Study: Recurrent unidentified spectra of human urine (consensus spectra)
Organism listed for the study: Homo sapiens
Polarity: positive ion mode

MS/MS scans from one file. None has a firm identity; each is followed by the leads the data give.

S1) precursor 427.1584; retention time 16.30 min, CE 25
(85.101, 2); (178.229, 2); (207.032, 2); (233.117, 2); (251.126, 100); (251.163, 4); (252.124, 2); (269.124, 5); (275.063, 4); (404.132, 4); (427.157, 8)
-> Ion C18H28NaO10+, likely [M+Na]+ of C18H28O10; structure open. (p = 0.79).
Fragment ions: 427.157 C18H28NaO10+ (precursor); 269.124 C10H21O8+; 251.163 C13H24NaO3+; 251.126 C12H20NaO4+

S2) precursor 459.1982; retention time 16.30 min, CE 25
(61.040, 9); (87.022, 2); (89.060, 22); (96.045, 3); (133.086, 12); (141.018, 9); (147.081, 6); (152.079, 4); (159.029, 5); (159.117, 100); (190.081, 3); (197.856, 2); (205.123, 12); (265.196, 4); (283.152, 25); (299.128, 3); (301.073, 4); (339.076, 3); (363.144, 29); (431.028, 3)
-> By mass alone: 159.117 C12H15+, 141.018 C6H5O4+, 133.086 C6H13O3+, 89.060 C4H9O2+.

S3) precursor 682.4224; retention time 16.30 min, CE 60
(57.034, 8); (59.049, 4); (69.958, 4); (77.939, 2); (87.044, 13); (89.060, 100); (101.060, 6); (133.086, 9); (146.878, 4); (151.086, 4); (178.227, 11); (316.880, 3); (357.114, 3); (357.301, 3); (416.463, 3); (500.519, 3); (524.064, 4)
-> Tentative formulas, best first: C42H56N3O5+ (57% of fragment height). By mass alone: 133.086 C6H13O3+, 101.060 C5H9O2+, 89.060 C4H9O2+, 87.044 C4H7O2+, 57.034 C3H5O+.

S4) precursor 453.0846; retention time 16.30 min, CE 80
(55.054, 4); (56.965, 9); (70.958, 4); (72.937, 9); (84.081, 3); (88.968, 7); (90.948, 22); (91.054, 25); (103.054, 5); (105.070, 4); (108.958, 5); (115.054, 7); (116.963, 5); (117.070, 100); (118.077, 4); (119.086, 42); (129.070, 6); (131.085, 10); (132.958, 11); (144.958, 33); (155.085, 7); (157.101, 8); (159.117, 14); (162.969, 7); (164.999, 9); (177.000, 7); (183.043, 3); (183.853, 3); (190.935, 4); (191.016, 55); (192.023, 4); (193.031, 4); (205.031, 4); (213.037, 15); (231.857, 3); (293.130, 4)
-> Tentative formulas, best first: C18H24NaO8P2+ (78% of fragment height). By mass alone: 159.117 C12H15+, 155.085 C12H11+, 131.085 C10H11+, 129.070 C10H9+, 119.086 C9H11+, 117.070 C9H9+, 115.054 C9H7+, 103.054 C8H7+, 91.054 C7H7+.

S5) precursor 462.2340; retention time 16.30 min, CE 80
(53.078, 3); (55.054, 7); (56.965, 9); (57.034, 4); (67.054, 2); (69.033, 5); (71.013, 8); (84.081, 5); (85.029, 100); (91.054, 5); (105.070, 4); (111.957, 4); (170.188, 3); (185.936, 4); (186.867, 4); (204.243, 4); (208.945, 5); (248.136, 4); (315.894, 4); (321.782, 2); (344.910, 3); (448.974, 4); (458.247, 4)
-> Best ion formula, uncertain: C21H36NO10+. (p = 0.77).
Fragment ions: 91.054 C7H7+; 85.029 C4H5O2+; 84.081 C5H10N+; 71.013 C3H3O2+; 69.033 C4H5O+; 55.054 C4H7+

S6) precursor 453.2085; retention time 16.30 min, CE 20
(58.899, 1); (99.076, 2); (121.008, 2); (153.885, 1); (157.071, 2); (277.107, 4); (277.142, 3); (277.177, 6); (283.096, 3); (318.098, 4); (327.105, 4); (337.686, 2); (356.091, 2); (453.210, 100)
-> Best ion formula, uncertain: C18H38KO10+. This ion alone may not settle the call.

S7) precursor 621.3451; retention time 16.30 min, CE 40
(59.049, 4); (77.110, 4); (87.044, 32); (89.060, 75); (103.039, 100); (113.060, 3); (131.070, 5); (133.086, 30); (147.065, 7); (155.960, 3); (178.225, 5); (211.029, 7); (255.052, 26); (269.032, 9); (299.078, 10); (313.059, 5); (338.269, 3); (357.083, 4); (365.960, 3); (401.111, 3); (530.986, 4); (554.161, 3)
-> By mass alone: 133.086 C6H13O3+, 103.039 C4H7O3+, 89.060 C4H9O2+, 87.044 C4H7O2+.

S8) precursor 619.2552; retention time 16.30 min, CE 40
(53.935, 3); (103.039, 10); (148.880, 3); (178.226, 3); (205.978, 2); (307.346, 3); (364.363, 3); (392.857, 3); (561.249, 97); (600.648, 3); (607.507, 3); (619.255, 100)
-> Tentative formulas, best first: C35H39O10+ (44% of fragment height). By mass alone: 103.039 C4H7O3+.

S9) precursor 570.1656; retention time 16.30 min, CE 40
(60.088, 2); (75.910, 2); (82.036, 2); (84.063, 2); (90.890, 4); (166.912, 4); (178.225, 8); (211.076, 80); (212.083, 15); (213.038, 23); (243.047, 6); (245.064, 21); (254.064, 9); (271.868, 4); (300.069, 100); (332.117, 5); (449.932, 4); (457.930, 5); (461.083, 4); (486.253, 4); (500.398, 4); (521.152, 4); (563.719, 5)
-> Not annotated.

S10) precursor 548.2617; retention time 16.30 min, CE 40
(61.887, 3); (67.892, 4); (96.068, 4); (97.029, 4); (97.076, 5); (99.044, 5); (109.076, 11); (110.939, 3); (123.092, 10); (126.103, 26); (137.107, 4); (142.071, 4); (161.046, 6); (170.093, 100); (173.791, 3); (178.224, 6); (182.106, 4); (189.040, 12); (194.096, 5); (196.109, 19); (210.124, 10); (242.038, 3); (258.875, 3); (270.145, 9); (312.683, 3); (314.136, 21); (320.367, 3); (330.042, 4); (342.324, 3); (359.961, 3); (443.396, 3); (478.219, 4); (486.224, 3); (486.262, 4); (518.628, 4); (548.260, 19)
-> Tentative formulas, best first: C28H42N3O4S2+ (90% of fragment height). By mass alone: 170.093 C7H12N3O2+, 126.103 C6H12N3+, 123.092 C7H11N2+, 109.076 C6H9N2+, 99.044 C5H7O2+, 97.076 C5H9N2+.

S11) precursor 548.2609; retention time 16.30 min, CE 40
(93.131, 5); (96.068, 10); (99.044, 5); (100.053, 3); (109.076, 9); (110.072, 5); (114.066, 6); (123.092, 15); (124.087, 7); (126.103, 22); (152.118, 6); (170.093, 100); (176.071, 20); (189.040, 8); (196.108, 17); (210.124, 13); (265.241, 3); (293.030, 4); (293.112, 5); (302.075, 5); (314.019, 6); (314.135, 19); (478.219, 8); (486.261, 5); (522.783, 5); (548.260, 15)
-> Tentative formulas, best first: C27H38N3O9+ (93% of fragment height). By mass alone: 170.093 C7H12N3O2+, 152.118 C8H14N3+, 126.103 C6H12N3+, 124.087 C6H10N3+, 123.092 C7H11N2+, 114.066 C4H8N3O+, 110.072 C5H8N3+, 109.076 C6H9N2+, 99.044 C5H7O2+.

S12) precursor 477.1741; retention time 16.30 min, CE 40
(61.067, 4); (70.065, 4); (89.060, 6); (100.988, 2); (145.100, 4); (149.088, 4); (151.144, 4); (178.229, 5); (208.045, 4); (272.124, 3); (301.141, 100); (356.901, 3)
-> Ion C22H30NaO10+, likely [M+Na]+ of C22H30O10; structure open. (p = 0.85).
Fragment ions: 301.141 C16H22NaO4+; 89.060 C4H9O2+

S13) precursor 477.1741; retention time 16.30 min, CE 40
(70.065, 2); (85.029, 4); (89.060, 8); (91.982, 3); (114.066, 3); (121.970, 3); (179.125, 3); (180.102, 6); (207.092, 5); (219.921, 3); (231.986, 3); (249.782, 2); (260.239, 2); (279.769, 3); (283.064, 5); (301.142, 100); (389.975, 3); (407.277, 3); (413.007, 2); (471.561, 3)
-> Ion C22H30NaO10+, likely [M+Na]+ of C22H30O10; structure open. A better scan would help confirm this. (p = 0.81).
Fragment ions: 301.142 C16H22NaO4+; 283.064 C7H16NaO10+; 89.060 C4H9O2+

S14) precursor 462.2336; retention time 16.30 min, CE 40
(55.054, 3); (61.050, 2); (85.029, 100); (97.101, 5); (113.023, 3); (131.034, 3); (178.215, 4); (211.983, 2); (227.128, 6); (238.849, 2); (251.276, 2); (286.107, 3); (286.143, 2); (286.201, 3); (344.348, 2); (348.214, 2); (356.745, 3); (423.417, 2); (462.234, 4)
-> Best ion formula, uncertain: C21H36NO10+. (p = 0.77).
Fragment ions: 462.234 C21H36NO10+ (precursor); 227.128 C12H19O4+; 97.101 C7H13+; 85.029 C4H5O2+

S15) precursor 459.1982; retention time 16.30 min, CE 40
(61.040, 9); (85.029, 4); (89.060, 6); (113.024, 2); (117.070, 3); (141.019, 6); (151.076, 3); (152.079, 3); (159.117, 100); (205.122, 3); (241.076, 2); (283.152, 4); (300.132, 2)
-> By mass alone: 159.117 C12H15+, 141.019 C6H5O4+, 89.060 C4H9O2+.
